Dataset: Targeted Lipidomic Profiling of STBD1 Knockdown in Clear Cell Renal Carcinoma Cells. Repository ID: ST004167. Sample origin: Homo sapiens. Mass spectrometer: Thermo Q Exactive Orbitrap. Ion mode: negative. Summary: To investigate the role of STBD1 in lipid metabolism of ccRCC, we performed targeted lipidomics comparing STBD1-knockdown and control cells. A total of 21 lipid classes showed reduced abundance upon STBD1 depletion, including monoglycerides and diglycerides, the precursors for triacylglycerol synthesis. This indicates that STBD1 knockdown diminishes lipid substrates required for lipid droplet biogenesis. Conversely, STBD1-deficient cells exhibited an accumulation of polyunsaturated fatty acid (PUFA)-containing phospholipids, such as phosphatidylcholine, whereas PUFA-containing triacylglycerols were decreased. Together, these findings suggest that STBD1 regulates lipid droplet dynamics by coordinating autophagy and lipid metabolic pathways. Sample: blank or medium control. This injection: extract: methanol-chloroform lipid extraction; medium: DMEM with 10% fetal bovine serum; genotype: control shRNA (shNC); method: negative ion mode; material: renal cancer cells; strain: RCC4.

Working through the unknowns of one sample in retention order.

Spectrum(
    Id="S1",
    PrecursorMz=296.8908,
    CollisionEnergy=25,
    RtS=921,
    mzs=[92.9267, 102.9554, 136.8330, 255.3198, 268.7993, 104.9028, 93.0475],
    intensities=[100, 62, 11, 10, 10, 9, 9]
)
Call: Likely inorganic or metal-containing ion. (p = 0.65)

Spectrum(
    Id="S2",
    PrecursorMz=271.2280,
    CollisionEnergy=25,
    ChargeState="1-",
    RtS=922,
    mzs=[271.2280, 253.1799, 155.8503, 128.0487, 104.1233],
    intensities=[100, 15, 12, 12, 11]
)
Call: Tentative composition C16H31O3-.

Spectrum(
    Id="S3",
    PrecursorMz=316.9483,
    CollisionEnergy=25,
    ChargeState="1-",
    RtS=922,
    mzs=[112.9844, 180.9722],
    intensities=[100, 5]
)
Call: Likely inorganic or metal-containing ion. (p = 0.65)

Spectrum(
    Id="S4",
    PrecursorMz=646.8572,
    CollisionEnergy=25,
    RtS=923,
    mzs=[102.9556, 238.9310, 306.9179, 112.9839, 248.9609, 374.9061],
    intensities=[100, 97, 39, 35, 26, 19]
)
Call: Likely inorganic or metal-containing ion. (p = 0.80)

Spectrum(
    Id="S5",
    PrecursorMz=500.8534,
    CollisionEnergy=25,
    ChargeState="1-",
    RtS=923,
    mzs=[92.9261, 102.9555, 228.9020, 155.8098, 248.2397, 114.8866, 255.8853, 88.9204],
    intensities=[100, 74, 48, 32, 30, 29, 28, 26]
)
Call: Likely inorganic or metal-containing ion. A better scan would help confirm this. (p = 0.78)

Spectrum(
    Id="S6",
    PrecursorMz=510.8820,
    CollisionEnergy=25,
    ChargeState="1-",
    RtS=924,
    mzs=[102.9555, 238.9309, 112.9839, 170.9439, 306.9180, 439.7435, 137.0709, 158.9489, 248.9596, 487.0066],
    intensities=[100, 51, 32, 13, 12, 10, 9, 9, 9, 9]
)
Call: Likely inorganic or metal-containing ion. (p = 0.80)

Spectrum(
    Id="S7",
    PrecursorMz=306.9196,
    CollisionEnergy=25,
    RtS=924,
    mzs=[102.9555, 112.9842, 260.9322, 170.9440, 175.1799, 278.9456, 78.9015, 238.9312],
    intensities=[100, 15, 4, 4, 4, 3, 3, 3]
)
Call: Likely inorganic or metal-containing ion. (p = 0.80)

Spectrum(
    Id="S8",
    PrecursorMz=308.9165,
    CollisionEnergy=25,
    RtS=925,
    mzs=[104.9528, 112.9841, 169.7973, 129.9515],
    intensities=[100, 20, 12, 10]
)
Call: Likely inorganic or metal-containing ion. (p = 0.65)

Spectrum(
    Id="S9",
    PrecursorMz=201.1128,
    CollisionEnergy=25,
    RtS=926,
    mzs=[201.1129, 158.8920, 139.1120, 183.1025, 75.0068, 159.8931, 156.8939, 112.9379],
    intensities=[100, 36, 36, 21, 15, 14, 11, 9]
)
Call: Tentative composition C10H17O4-. A better scan would help confirm this.

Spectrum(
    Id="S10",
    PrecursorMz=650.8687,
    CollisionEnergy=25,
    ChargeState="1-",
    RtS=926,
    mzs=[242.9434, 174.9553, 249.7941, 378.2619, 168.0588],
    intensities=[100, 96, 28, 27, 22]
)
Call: Likely inorganic or metal-containing ion. (p = 0.65)

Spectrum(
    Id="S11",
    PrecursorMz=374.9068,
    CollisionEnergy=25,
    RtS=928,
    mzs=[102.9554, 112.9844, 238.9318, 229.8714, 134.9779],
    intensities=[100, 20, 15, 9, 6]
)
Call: Reads as salt cluster ion (C5H5O10ClNa5-). A better scan would help confirm this. (p = 0.95)

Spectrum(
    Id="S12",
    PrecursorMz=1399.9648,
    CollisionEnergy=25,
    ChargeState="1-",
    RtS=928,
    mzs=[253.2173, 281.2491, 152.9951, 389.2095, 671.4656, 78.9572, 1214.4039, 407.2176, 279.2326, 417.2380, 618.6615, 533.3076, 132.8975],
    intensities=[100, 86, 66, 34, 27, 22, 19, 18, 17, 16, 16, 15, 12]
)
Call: Tentative composition C77H141O17P2-. A better scan would help confirm this. (p = 0.69)

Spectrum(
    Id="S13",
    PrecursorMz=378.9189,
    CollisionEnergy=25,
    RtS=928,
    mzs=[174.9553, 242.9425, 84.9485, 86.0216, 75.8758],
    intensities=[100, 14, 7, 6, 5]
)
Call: Likely inorganic or metal-containing ion. (p = 0.65)

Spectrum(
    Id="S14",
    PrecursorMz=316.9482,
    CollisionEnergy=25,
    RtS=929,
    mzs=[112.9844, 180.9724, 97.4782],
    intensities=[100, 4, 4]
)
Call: Likely inorganic or metal-containing ion. A better scan would help confirm this. (p = 0.78)

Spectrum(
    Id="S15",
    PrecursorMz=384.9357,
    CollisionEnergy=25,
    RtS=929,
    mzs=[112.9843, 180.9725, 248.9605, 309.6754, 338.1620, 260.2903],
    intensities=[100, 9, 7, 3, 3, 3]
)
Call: Reads as salt cluster ion (C6O6F9Na2-). (p = 0.96)
